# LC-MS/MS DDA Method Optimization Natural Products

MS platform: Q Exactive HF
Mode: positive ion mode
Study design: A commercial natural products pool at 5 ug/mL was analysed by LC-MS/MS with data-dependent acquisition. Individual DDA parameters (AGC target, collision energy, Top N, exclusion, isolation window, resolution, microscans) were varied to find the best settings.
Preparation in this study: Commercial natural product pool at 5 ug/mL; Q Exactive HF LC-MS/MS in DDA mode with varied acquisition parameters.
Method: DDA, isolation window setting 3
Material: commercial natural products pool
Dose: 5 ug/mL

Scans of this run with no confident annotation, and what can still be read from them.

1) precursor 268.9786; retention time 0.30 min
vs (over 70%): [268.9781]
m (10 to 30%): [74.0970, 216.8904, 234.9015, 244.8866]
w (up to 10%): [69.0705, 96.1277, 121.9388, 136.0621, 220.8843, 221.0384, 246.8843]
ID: Reads as inorganic or metal-containing ion. (p = 0.80)

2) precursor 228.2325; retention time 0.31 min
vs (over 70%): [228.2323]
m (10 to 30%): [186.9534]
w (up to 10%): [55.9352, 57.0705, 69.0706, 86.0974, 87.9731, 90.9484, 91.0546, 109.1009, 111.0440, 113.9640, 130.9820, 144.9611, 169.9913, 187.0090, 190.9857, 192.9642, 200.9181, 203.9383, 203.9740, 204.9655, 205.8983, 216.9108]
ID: Tentative composition C14H30NO+. A better scan would help confirm this.

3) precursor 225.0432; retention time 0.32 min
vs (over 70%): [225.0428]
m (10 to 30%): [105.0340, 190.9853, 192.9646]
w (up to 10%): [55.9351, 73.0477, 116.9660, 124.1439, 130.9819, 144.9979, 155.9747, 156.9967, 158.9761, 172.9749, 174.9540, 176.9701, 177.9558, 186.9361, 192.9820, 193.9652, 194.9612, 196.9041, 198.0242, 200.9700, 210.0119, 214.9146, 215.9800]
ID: Reads as inorganic or metal-containing ion. (p = 0.80)

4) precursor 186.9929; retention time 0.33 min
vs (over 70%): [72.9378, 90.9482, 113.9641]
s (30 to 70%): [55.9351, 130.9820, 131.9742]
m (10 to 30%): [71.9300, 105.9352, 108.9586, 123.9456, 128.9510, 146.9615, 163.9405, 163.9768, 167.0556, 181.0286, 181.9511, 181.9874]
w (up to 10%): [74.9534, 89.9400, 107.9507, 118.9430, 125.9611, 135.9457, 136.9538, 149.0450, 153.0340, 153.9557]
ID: Reads as inorganic or metal-containing ion. (p = 0.80)

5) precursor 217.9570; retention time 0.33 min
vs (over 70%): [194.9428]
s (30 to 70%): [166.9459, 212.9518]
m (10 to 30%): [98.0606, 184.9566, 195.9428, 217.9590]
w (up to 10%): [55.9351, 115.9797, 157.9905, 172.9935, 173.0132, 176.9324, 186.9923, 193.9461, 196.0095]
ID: Reads as inorganic or metal-containing ion. (p = 0.80)

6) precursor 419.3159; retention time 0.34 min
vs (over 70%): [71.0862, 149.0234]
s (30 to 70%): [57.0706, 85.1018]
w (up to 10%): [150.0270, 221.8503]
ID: C26H43O4+; most likely C26H42O4 as [M+H]+. No structure assigned. Likely class: Benzene and substituted derivatives. (p = 0.98).
Chance of each structure for C26H42O4 [M+H]+: Diisononyl phthalate, CC(C)CCCCCCOC(=O)c1ccccc1C(=O)OCCCCCCC(C)C (0.30); Bis(3,5,5-trimethylhexyl) phthalate, CC(CCOC(=O)c1ccccc1C(=O)OCCC(C)CC(C)(C)C)CC(C)(C)C (0.05); bis(2,4-dimethylheptyl) benzene-1,2-dicarboxylate, CCCC(C)CC(C)COC(=O)c1ccccc1C(=O)OCC(C)CC(C)CCC (0.03); something else (0.62)
Peak assignments: m/z 57.0706 C4H9+; m/z 71.0862 C5H11+; m/z 85.1018 C6H13+; m/z 149.0234 C8H5O3+

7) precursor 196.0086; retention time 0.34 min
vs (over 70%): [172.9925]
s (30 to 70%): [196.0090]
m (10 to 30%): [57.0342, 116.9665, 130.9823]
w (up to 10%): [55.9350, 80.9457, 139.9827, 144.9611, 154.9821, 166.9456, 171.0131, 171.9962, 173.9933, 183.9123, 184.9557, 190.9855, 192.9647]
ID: Reads as inorganic or metal-containing ion. (p = 0.80)

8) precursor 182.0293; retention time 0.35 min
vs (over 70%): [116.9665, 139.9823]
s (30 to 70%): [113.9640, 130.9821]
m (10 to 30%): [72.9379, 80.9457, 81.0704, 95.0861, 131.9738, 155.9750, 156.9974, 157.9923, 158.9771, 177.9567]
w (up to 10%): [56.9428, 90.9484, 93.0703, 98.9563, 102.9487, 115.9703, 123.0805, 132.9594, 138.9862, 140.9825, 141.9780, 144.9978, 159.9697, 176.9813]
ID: Reads as inorganic or metal-containing ion. (p = 0.80)

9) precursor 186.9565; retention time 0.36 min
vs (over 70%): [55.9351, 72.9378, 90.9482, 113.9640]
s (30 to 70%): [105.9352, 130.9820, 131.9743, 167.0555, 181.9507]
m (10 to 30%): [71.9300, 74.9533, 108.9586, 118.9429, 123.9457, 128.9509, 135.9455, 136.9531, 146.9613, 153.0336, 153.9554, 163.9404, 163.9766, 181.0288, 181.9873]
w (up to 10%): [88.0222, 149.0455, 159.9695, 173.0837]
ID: Reads as inorganic or metal-containing ion. (p = 0.80)

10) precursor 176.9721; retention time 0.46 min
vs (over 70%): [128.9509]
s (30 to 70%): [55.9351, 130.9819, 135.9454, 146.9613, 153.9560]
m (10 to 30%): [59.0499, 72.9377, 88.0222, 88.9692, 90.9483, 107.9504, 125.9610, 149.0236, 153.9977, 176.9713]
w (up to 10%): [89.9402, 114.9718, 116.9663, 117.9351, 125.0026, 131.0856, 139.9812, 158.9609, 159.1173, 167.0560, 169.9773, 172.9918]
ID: Reads as inorganic or metal-containing ion. (p = 0.80)

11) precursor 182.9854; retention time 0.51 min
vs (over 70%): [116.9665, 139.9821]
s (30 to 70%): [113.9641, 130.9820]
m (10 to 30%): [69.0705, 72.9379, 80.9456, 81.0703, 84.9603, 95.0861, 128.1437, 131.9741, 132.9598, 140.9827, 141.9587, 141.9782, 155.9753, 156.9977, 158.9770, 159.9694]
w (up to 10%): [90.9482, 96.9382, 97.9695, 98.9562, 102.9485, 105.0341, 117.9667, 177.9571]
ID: Reads as inorganic or metal-containing ion. (p = 0.80)

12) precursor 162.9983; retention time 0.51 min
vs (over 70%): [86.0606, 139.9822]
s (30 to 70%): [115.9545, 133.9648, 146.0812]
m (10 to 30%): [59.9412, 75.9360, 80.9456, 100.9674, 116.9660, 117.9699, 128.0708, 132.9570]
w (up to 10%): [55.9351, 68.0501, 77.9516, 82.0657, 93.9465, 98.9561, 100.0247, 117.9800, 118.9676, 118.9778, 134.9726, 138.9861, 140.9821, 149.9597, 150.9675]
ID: Reads as inorganic or metal-containing ion. (p = 0.80)

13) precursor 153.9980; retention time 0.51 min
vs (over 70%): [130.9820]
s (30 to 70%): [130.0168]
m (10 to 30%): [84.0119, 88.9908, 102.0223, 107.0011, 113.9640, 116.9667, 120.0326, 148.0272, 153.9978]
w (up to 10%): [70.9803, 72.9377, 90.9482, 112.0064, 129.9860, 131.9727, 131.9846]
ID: Reads as inorganic or metal-containing ion. A better scan would help confirm this. (p = 0.78)

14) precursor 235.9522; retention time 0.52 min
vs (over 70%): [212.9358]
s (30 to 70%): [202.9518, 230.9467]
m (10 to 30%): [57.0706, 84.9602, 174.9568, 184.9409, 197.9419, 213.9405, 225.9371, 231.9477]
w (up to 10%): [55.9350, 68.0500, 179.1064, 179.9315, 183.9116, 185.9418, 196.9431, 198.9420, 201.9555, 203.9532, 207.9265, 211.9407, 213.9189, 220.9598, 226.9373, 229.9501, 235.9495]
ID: Reads as inorganic or metal-containing ion. (p = 0.80)

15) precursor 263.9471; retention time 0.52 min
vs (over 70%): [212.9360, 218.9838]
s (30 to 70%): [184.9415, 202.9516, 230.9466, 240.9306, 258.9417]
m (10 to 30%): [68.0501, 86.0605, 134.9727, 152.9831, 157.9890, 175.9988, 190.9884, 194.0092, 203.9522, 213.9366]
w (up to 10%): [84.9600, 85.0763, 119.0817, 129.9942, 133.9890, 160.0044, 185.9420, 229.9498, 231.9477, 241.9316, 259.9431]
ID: Reads as inorganic or metal-containing ion. A better scan would help confirm this. (p = 0.78)

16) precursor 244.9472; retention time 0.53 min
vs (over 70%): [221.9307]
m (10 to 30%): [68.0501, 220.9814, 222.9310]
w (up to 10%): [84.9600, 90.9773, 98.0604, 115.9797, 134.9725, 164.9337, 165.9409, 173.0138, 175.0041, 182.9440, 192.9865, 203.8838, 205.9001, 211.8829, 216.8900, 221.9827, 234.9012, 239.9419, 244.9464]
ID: Reads as inorganic or metal-containing ion. (p = 0.80)

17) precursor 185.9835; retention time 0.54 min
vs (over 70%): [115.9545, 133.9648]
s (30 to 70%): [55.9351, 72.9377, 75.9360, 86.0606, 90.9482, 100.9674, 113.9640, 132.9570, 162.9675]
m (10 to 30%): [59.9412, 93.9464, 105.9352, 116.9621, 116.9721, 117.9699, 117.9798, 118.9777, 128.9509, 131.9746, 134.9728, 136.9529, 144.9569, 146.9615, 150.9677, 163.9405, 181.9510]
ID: Reads as inorganic or metal-containing ion. (p = 0.80)

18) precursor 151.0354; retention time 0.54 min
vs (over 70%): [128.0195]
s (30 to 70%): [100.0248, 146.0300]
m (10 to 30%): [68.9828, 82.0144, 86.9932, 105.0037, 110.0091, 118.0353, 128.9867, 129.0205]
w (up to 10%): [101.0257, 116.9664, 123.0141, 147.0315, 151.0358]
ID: Likely magnesium adduct ion: MgC5H7N2O2+. (p = 0.79)

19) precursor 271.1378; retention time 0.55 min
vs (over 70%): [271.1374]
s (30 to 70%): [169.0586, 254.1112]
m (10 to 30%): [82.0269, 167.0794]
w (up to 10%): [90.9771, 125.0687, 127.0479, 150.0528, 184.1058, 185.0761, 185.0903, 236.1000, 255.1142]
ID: Likely Negamycin, CN(CC(=O)O)NC(=O)CC(N)CC(O)CN (C9H20N4O4, [M+Na]+). Likely class: Carboxylic acids and derivatives. (p = 0.75).
Chance of each structure for C9H20N4O4 [M+Na]+: Negamycin, CN(CC(=O)O)NC(=O)CC(N)CC(O)CN (0.75); something else (0.25)
Peak assignments: m/z 82.0269 C2H5NNaO+; m/z 125.0687 C4H10N2NaO+; m/z 127.0479 C3H8N2NaO2+; m/z 150.0528 C6H9NNaO2+; m/z 167.0794 C6H12N2NaO2+; m/z 169.0586 C5H10N2NaO3+; m/z 184.1058 C6H15N3NaO2+ (C3H5NO2 lost); m/z 185.0903 C6H14N2NaO3+ (C3H6N2O lost); m/z 254.1112 C9H17N3NaO4+ (NH3 lost); m/z 271.1374 C9H20N4NaO4+ (precursor)
